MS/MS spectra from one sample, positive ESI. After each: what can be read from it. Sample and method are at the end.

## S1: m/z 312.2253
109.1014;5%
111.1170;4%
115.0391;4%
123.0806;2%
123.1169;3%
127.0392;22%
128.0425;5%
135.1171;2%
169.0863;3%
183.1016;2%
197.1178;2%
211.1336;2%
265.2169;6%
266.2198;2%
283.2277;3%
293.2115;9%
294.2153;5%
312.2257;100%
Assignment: Neutral losses: H2O to 294.2153. Small ions: 111.1170 C8H15+, 109.1014 C8H13+. It comes off at 6.8 min.

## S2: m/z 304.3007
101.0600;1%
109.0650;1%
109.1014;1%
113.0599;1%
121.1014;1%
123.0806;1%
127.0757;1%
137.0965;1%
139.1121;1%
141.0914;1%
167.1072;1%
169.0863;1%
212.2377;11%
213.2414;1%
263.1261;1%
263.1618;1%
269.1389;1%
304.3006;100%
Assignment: Peaks explained: 212.2377 C14H30N+, 121.1014 C9H13+, 109.1014 C8H13+. [M]+ of C21H38N; probably Benzododecinium, CCCCCCCCCCCC[N+](C)(C)Cc1ccccc1 or a near isomer. Likely class: Benzene and substituted derivatives. Confidence 0.84. It comes off at 7.0 min.
Structure candidates for C21H38N [M]+, most likely first: Benzododecinium, CCCCCCCCCCCC[N+](C)(C)Cc1ccccc1 (0.84); other (0.16)

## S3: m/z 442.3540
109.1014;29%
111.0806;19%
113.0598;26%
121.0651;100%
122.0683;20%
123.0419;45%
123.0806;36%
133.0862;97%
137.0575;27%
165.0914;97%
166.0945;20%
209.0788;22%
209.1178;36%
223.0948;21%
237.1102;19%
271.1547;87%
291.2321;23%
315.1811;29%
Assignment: Assigned ions: 271.1547 C14H23O5+, 165.0914 C10H13O2+, 121.0651 C8H9O+. Ion C25H48NO5+, likely [M+NH4]+ of C25H44O5; structure open. Confidence 0.77. It comes off at 7.7 min.

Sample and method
Organism or sample type: Streptomyces sp.
Instrument: Q Exactive
Sample metadata: medium: ISP-2 agar; extract: methanol; material: culture extract; time: 14 days; method: C18 reversed phase, positive mode DDA, Q Exactive
Study: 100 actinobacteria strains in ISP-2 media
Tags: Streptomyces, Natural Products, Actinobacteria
